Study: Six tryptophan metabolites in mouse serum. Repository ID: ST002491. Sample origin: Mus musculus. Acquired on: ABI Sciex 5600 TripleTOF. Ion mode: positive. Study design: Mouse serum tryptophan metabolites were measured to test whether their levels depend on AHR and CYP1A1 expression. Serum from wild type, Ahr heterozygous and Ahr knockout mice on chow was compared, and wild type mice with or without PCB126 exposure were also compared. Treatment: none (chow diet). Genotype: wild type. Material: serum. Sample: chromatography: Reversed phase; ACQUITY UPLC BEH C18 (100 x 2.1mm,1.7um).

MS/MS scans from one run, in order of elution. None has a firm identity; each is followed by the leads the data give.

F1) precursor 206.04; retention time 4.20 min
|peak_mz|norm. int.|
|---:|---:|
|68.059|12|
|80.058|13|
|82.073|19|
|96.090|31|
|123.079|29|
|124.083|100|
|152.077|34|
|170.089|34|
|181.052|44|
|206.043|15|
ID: Reads as siloxane background ion. A better scan would help confirm this. (p = 0.93)

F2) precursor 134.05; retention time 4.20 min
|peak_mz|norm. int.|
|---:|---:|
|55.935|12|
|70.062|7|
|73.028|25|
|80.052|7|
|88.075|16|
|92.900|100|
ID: Reads as inorganic or metal-containing ion. A better scan would help confirm this. (p = 0.78)

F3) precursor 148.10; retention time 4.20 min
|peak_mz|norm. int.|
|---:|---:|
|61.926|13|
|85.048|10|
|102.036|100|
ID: Reads as inorganic or metal-containing ion. A better scan would help confirm this. (p = 0.74)

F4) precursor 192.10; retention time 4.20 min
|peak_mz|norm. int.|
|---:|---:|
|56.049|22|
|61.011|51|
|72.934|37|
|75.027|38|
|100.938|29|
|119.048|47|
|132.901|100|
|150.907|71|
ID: Reads as inorganic or metal-containing ion. A better scan would help confirm this. (p = 0.78)

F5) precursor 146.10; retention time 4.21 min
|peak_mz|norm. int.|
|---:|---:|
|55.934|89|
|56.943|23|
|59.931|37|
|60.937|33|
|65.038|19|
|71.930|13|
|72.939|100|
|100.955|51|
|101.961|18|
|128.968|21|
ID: Reads as inorganic or metal-containing ion. (p = 0.80)

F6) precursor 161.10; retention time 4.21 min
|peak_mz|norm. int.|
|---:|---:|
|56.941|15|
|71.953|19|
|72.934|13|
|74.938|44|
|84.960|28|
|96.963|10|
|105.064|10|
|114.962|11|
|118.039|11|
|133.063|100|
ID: Reads as inorganic or metal-containing ion. (p = 0.80)

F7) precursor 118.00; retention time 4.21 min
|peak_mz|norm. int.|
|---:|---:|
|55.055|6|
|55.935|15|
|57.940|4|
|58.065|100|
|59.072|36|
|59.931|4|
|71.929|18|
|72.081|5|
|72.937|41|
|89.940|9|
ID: Reads as inorganic or metal-containing ion. (p = 0.80)

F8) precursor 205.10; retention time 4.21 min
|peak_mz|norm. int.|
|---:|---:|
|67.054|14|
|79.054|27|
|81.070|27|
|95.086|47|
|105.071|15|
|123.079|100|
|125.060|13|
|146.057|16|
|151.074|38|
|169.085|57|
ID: By mass alone: 95.086 C7H11+, 81.070 C6H9+, 79.054 C6H7+, 67.054 C5H7+.

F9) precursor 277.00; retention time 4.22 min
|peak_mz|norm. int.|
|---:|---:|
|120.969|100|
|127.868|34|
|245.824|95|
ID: Reads as inorganic or metal-containing ion. A better scan would help confirm this. (p = 0.78)

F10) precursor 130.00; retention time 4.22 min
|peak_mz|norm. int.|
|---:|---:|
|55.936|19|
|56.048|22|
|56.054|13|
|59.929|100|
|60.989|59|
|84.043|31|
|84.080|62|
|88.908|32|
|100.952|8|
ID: Reads as inorganic or metal-containing ion. A better scan would help confirm this. (p = 0.78)

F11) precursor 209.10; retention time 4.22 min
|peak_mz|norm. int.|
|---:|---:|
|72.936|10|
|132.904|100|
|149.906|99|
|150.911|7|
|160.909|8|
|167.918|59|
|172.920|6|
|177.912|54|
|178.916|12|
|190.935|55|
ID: Reads as inorganic or metal-containing ion. (p = 0.80)

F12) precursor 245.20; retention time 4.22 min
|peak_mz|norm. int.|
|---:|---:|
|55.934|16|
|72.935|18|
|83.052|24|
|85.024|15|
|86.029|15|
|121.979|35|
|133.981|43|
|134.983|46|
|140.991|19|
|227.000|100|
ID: Reads as inorganic or metal-containing ion. A better scan would help confirm this. (p = 0.78)

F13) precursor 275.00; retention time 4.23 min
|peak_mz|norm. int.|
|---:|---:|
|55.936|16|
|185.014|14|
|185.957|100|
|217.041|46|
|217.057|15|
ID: Reads as inorganic or metal-containing ion. A better scan would help confirm this. (p = 0.78)

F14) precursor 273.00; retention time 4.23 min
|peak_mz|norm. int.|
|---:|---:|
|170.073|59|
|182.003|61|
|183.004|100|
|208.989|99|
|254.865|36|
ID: Reads as inorganic or metal-containing ion. A better scan would help confirm this. (p = 0.78)

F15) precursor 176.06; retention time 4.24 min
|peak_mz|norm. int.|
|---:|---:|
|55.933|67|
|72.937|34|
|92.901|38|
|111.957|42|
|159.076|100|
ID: Reads as inorganic or metal-containing ion. A better scan would help confirm this. (p = 0.78)

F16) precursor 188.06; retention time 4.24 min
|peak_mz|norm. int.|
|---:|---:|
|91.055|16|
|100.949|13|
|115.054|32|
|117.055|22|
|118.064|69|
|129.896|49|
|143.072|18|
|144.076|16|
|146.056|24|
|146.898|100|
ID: Reads as inorganic or metal-containing ion. A better scan would help confirm this. (p = 0.78)

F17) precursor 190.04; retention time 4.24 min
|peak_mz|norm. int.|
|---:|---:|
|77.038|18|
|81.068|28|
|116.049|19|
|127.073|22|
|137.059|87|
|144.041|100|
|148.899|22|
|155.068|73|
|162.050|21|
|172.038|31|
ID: Reads as inorganic or metal-containing ion. A better scan would help confirm this. (p = 0.78)

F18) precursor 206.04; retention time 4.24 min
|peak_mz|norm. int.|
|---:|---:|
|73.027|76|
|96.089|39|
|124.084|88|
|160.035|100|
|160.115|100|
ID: Reads as siloxane background ion. A better scan would help confirm this. (p = 0.93)

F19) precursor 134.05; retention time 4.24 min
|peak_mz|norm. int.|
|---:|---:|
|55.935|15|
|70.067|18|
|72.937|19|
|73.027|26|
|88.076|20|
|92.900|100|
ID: Reads as inorganic or metal-containing ion. A better scan would help confirm this. (p = 0.78)

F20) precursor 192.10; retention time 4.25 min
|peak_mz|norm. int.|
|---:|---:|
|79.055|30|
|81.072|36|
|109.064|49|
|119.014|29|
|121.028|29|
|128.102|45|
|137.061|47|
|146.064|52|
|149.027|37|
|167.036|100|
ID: Reads as inorganic or metal-containing ion. A better scan would help confirm this. (p = 0.78)

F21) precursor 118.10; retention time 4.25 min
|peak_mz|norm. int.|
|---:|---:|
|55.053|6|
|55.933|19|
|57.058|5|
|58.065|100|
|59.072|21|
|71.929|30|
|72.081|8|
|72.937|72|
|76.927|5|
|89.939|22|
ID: Unknown.

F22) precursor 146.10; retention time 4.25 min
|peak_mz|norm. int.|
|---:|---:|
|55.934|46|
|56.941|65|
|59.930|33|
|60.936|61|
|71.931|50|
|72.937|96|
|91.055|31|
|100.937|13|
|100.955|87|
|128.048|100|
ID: Reads as inorganic or metal-containing ion. A better scan would help confirm this. (p = 0.78)

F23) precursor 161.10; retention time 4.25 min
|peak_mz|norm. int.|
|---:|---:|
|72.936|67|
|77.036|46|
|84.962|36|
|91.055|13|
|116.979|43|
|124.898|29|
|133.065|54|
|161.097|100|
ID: Reads as inorganic or metal-containing ion. A better scan would help confirm this. (p = 0.78)

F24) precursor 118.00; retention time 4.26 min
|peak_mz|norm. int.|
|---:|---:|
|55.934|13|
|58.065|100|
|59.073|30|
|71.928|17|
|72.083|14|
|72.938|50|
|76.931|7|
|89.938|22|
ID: Reads as inorganic or metal-containing ion. (p = 0.80)

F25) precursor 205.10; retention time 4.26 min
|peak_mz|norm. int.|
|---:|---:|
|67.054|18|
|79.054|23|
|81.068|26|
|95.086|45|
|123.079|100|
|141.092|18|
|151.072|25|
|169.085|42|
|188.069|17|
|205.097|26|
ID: Reads as inorganic or metal-containing ion. A better scan would help confirm this. (p = 0.78)

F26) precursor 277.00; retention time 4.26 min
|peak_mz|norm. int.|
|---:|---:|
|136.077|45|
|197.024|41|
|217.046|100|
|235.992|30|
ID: Reads as inorganic or metal-containing ion. A better scan would help confirm this. (p = 0.78)

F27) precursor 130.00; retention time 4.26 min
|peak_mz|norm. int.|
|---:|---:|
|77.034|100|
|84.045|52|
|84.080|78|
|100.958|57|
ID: Reads as inorganic or metal-containing ion. A better scan would help confirm this. (p = 0.78)

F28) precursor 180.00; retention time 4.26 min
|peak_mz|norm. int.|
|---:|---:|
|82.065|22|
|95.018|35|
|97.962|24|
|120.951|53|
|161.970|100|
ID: Reads as inorganic or metal-containing ion. A better scan would help confirm this. (p = 0.78)

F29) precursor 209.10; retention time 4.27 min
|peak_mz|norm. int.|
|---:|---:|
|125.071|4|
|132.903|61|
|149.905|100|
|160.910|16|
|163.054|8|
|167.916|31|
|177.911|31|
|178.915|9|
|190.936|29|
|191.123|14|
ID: Reads as inorganic or metal-containing ion. (p = 0.80)

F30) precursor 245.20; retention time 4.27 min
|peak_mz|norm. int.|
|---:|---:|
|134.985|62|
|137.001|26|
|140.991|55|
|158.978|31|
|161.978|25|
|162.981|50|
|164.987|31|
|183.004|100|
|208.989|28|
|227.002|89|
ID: Reads as inorganic or metal-containing ion. A better scan would help confirm this. (p = 0.78)

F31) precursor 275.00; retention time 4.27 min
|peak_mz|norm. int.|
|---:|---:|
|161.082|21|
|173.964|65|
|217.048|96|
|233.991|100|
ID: Reads as inorganic or metal-containing ion. A better scan would help confirm this. (p = 0.78)

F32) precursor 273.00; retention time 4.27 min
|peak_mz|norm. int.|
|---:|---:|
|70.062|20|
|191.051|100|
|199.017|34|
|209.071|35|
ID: Reads as inorganic or metal-containing ion. A better scan would help confirm this. (p = 0.78)

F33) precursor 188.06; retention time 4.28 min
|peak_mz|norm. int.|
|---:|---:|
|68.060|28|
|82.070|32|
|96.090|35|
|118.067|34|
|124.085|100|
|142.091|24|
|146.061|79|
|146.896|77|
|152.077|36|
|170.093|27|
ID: Reads as inorganic or metal-containing ion. A better scan would help confirm this. (p = 0.78)

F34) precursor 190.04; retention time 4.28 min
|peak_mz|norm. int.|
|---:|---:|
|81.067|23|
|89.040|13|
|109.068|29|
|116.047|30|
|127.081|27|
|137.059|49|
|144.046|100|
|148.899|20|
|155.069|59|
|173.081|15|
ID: Reads as inorganic or metal-containing ion. A better scan would help confirm this. (p = 0.78)
